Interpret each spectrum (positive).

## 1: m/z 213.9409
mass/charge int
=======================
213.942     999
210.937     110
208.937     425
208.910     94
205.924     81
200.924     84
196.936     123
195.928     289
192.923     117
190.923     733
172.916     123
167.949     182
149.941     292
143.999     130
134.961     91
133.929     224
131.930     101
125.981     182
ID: Reads as inorganic or metal-containing ion. RT = 665 s

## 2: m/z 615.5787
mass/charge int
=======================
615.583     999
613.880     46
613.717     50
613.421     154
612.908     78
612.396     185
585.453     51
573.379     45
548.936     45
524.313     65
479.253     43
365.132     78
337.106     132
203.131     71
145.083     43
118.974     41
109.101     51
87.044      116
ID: By mass alone: 109.101 C8H13+, 87.044 C4H7O2+. No confident formula. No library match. RT = 646 s

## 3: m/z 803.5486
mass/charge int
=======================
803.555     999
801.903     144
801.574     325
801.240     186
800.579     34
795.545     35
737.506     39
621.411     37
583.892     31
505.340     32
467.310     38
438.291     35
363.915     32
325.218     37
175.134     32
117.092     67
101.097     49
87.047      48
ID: By mass alone: 117.092 C6H13O2+, 101.097 C6H13O+. No confident formula. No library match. RT = 630 s

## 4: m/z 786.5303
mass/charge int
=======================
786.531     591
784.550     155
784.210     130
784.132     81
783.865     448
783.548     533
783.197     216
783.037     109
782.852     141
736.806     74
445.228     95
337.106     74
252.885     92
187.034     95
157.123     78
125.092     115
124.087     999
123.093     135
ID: By mass alone: 157.123 C9H17O2+. No confident formula. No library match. RT = 619 s

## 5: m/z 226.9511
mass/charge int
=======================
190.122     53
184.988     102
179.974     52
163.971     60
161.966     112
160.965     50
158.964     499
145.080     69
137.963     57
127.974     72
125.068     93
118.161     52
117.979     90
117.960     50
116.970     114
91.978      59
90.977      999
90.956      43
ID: Reads as inorganic or metal-containing ion. RT = 663 s

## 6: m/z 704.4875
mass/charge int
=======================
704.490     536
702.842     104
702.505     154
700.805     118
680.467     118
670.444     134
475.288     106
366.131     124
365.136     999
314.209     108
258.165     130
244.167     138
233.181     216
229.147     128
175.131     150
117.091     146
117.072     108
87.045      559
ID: By mass alone: 117.091 C6H13O2+, 87.045 C4H7O2+. No confident formula. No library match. RT = 626 s

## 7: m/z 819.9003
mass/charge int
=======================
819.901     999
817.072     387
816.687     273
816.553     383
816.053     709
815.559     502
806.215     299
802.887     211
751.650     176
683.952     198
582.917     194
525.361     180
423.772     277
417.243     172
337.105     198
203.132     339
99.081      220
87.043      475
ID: By mass alone: 99.081 C6H11O+, 87.043 C4H7O2+. No confident formula. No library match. RT = 635 s

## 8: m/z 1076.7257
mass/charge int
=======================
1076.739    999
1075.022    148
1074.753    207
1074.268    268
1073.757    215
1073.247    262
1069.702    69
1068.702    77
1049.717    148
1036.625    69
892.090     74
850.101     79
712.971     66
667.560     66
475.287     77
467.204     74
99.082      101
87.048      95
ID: Mass differences fit HCN to 1049.717. No confident formula. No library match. RT = 638 s

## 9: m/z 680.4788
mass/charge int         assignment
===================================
678.401     94
677.407     219
665.468     117
664.457     455
663.456     999         C42H64O4P+ loss of NH3
608.394     177
607.390     389         C38H56O4P+ loss of C4H11N
552.334     221         C34H49O4P+•
551.327     441         C34H48O4P+
496.267     182
495.267     513         C30H40O4P+
440.207     131
439.203     354         C26H32O4P+
383.142     279         C22H24O4P+
365.135     428
337.103     218
327.078     253
87.043      137
ID: Likely Tris(2,4-di-tert-butylphenyl)phosphate, CC(C)(C)c1ccc(OP(=O)(Oc2ccc(C(C)(C)C)cc2C(C)(C)C)Oc2ccc(C(C)(C)C)cc2C(C)(C)C)c(C(C)(C)C)c1 (C42H63O4P, [M+NH4]+). Class: Organic phosphoric acids and derivatives. RT = 617 s.
Candidates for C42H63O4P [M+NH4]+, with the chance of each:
- Tris(2,4-di-tert-butylphenyl)phosphate, CC(C)(C)c1ccc(OP(=O)(Oc2ccc(C(C)(C)C)cc2C(C)(C)C)Oc2ccc(C(C)(C)C)cc2C(C)(C)C)c(C(C)(C)C)c1: 81%
- none of these: 19%

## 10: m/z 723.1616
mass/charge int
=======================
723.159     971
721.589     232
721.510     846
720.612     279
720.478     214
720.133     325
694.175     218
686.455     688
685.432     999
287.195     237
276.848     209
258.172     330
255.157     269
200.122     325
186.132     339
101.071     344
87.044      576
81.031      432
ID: By mass alone: 101.071 C4H9N2O+, 87.044 C4H7O2+. No confident formula. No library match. RT = 639 s

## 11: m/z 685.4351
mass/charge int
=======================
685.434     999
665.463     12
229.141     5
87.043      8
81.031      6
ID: Ion formula probably C42H63NaO4P+. Another ion of the same compound would help confirm this. RT = 617 s

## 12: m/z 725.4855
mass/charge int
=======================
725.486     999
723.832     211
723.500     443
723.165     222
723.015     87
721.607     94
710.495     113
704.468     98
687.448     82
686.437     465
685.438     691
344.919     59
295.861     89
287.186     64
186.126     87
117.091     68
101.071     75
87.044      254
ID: By mass alone: 101.071 C4H9N2O+, 87.044 C4H7O2+. No confident formula. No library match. RT = 639 s

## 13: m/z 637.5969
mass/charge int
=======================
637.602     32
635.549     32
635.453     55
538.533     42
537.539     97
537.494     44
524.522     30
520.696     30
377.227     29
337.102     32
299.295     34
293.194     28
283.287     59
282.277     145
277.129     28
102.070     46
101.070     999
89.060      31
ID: Reads as inorganic or metal-containing ion. A better scan would help confirm this. RT = 628 s

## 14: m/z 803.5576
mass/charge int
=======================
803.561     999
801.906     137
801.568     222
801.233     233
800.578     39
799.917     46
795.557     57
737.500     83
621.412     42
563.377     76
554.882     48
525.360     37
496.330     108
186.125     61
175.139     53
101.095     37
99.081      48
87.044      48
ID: By mass alone: 99.081 C6H11O+, 87.044 C4H7O2+. No confident formula. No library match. RT = 622 s

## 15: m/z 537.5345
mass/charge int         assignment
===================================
537.534     944         precursor
300.312     54
299.305     220         C18H39N2O+
283.282     173
282.279     999         C18H36NO+
281.294     201         C18H37N2+
ID: Tentatively N-[2-(hexadecanoylamino)ethyl]hexadecanamide, CCCCCCCCCCCCCCCC(=O)NCCNC(=O)CCCCCCCCCCCCCCC or a related isomer (C34H68N2O2, [M+H]+). Class: Fatty Acyls. RT = 628 s.
Candidates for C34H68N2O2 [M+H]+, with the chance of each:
- N-[2-(hexadecanoylamino)ethyl]hexadecanamide, CCCCCCCCCCCCCCCC(=O)NCCNC(=O)CCCCCCCCCCCCCCC: 68%
- none of these: 32%

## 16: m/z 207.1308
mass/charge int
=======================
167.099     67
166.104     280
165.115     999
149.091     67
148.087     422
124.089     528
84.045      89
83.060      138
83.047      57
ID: No confident formula. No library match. RT = 657 s

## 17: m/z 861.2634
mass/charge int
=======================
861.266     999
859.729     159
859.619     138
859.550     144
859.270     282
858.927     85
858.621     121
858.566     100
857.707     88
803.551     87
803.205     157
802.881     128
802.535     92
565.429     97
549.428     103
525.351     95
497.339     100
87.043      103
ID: By mass alone: 87.043 C4H7O2+. No confident formula. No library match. RT = 612 s

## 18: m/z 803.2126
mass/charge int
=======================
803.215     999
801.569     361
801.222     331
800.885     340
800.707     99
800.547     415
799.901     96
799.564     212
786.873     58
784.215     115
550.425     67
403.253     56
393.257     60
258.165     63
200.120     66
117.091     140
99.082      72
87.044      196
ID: By mass alone: 117.091 C6H13O2+, 87.044 C4H7O2+. No confident formula. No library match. RT = 606 s

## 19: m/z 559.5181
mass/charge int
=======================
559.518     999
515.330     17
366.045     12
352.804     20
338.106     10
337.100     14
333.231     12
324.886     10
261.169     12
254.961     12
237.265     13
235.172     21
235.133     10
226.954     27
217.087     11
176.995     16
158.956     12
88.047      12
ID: Composition C34H68N2NaO2+; not identified further. Another ion of the same compound would help confirm this. RT = 624 s

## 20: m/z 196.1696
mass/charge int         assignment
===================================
196.170     999         precursor
190.926     42
172.982     17
172.910     24
168.080     16
167.070     22
156.169     13
156.144     19
155.144     187         C10H19O+ loss of C2H3N
154.158     121         C10H20N+ loss of C2H2O
140.950     12
138.134     25
137.129     34
108.961     22
99.081      48          C6H11O+ loss of C6H11N
95.089      16
85.065      59          C5H9O+
84.081      16          C5H10N+
ID: Composition C12H22NO+; not identified further. A better scan would help confirm this. RT = 664 s

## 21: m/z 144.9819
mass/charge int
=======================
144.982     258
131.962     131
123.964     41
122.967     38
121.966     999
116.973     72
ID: Reads as inorganic or metal-containing ion. RT = 664 s

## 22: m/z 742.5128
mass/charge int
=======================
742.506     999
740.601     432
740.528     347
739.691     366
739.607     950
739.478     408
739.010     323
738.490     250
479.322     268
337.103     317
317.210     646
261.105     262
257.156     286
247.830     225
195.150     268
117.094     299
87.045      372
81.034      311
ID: By mass alone: 87.045 C4H7O2+, 81.034 C5H5O+. No confident formula. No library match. RT = 653 s

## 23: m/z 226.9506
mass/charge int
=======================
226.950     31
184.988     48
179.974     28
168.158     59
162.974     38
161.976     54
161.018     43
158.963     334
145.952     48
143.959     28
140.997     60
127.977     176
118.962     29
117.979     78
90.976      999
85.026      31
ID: Reads as inorganic or metal-containing ion. RT = 641 s

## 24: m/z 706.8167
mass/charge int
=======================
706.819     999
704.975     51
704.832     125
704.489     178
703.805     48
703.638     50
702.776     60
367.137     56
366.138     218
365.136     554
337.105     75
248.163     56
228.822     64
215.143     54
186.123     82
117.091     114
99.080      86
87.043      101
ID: By mass alone: 117.091 C6H13O2+, 87.043 C4H7O2+. No confident formula. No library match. RT = 634 s

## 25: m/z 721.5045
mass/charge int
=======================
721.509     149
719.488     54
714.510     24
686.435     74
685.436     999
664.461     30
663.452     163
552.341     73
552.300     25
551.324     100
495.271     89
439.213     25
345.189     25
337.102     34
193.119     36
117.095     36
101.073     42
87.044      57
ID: Ion formula probably C44H70N2O4P+. Another ion of the same compound would help confirm this. Much of the strong signal is not assigned to this ion. RT = 615 s

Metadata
Mass spectrometer: maXis
Study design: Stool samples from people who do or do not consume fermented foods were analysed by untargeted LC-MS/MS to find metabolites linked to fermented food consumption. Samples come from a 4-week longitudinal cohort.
Run type: blank
Dataset: Danone fermentation study
MassIVE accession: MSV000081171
